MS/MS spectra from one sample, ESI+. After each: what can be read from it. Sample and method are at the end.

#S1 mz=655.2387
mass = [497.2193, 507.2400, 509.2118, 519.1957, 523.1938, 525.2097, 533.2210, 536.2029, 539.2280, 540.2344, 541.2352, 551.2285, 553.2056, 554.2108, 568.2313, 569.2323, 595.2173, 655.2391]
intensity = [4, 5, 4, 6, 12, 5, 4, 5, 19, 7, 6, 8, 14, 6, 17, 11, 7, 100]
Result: Neutral losses: C2H4O2 to 595.2173, C5H8O4 to 523.1938. tR 5.4 min.

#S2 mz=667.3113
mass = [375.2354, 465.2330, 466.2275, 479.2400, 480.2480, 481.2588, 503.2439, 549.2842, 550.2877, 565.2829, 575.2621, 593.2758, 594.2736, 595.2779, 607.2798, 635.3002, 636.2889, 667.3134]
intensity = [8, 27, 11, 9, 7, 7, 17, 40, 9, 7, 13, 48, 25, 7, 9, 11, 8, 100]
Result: Tentative composition C36H44N4NaO7+. tR 10.2 min.
Peak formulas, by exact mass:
  466.2275 C33H28N3+
  565.2829 C34H37N4O4+
  607.2798 C35H40N2NaO6+
  636.2889 C35H41N4NaO6+•
  667.3134 C36H44N4NaO7+ (precursor)

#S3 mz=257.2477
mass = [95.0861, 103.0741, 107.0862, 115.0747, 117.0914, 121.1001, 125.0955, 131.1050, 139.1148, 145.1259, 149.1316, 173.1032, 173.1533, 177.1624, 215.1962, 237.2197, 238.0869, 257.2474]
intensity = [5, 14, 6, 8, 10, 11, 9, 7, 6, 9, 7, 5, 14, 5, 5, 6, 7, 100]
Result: Likely formula C16H32O2 ([M+H]+, ion C16H33O2+). tR 8.7 min.

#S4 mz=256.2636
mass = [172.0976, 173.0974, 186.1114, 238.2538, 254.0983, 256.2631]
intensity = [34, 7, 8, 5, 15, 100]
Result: Tentative composition C16H34NO+. tR 9.2 min.

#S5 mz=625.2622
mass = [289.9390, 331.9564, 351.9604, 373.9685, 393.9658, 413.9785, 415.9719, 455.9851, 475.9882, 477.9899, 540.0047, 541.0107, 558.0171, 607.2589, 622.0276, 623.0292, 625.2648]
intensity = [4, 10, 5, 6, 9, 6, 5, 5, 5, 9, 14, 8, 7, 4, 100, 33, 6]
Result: Tentative composition C35H37N4O7+. A better scan would help confirm this. Some main peaks are unassigned, so the spectrum may be mixed. tR 6.1 min.

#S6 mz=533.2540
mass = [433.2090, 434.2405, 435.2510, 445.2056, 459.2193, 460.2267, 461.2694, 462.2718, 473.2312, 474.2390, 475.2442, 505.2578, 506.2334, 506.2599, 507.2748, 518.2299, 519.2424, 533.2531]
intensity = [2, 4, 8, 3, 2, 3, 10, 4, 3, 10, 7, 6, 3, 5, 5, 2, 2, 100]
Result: Tentative composition C33H33N4O3+. A better scan would help confirm this. tR 8.8 min.
Peak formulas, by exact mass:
  445.2056 C31H27NO2+•
  459.2193 C30H27N4O+
  460.2267 C32H30NO2+
  461.2694 C31H33N4+
  473.2312 C31H29N4O+
  474.2390 C31H30N4O+•
  505.2578 C32H33N4O2+
  506.2334 C31H30N4O3+•
  518.2299 C32H30N4O3+•
  519.2424 C32H31N4O3+
  533.2531 C33H33N4O3+ (precursor)

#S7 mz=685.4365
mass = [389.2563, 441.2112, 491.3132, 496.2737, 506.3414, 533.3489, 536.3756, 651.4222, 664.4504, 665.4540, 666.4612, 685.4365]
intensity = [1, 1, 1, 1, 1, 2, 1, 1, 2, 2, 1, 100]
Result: Tentative composition C42H63NaO4P+. Another ion of the same compound would help confirm this. tR 11.2 min.

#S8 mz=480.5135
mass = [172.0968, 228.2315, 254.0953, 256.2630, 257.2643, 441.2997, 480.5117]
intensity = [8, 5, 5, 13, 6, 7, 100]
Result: Likely formula C32H65NO ([M+H]+, ion C32H66NO+). tR 10.4 min.

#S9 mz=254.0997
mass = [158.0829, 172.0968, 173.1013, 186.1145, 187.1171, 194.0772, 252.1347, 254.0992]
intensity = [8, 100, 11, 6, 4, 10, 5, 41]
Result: Likely formula C10H17NO5 ([M+Na]+, ion C10H17NNaO5+). A better scan would help confirm this. tR 10.0 min.
Peak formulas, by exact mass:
  172.0968 C8H14NO3+
  254.0992 C10H17NNaO5+ (precursor)
Possible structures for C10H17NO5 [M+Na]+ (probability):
  2-[acetyl(2-acetyloxyethyl)amino]ethyl acetate, CC(=O)OCCN(CCOC(C)=O)C(C)=O, p=0.33
  not listed, p=0.67

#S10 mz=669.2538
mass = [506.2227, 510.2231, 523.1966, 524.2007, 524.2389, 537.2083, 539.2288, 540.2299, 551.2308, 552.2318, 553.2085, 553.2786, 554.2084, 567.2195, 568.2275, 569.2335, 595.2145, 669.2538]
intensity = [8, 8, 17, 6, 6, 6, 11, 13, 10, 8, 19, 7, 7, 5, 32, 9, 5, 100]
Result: Neutral losses: C5H8O4 to 537.2083, C6H10O4 to 523.1966. tR 5.8 min.

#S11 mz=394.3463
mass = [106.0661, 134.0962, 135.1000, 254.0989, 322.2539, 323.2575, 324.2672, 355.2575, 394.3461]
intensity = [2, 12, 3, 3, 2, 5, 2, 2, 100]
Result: Tentatively DODPA, CC(C)(C)CC(C)(C)c1ccc(Nc2ccc(C(C)(C)CC(C)(C)C)cc2)cc1 (C28H43N, [M+H]+). Class: Benzene and substituted derivatives. tR 11.0 min.
Peak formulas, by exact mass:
  106.0661 C7H8N+
  134.0962 C9H12N+
  322.2539 C23H32N+
  324.2672 C23H34N+
  394.3461 C28H44N+ (precursor)
Possible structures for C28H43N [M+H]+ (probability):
  DODPA, CC(C)(C)CC(C)(C)c1ccc(Nc2ccc(C(C)(C)CC(C)(C)C)cc2)cc1, p=0.69
  CCCCCC(C)(C)c1ccc(Nc2ccc(C(C)(C)CCCCC)cc2)cc1, p=0.12
  CCC(C)(C)C(C)(C)c1ccc(Nc2ccc(C(C)(C)C(C)(C)CC)cc2)cc1, p=0.04
  not listed, p=0.15

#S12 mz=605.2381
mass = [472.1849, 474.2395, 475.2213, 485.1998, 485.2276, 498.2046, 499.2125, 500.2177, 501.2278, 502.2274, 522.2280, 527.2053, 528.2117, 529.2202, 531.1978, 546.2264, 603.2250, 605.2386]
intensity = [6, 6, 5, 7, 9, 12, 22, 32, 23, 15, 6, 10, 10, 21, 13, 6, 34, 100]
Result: Likely formula C35H32N4O6 ([M+H]+, ion C35H33N4O6+). A better scan would help confirm this. tR 8.1 min.
Peak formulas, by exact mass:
  472.1849 C27H26N3O5+
  474.2395 C33H32NO2+
  485.1998 C31H25N4O2+
  500.2177 C29H30N3O5+
  502.2274 C33H30N2O3+•
  522.2280 C33H32NO5+
  527.2053 C33H27N4O3+
  528.2117 C30H30N3O6+
  605.2386 C35H33N4O6+ (precursor)

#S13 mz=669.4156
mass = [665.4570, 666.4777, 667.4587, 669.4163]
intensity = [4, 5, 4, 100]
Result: Composition C34H62NaO11+; not identified further. Another ion of the same compound would help confirm this. tR 5.4 min.

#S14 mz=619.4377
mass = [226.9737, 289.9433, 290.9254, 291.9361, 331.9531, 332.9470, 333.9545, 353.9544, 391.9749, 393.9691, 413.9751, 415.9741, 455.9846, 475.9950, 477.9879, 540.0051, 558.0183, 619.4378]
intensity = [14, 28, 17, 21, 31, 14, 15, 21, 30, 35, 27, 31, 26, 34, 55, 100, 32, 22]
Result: Tentative composition C31H64NaO10+. Another ion of the same compound would help confirm this. Some main peaks are unassigned, so the spectrum may be mixed. tR 7.0 min.

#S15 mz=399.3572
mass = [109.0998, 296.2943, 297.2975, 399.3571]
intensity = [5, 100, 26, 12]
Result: Likely pendecamaine, CCCCCCCCCCCCCCCC(=O)NCCC[N+](C)(C)CC(=O)[O-] or a close isomer (C23H46N2O3, [M+H]+). tR 4.9 min.
Peak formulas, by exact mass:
  296.2943 C19H38NO+
  399.3571 C23H47N2O3+ (precursor)
Possible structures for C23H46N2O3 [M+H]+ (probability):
  pendecamaine, CCCCCCCCCCCCCCCC(=O)NCCC[N+](C)(C)CC(=O)[O-], p=0.80
  not listed, p=0.20

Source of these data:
Source: Cyanobacteria
Instrument: maXis
Study: Cyanobacteria Plate 32 33 34
MassIVE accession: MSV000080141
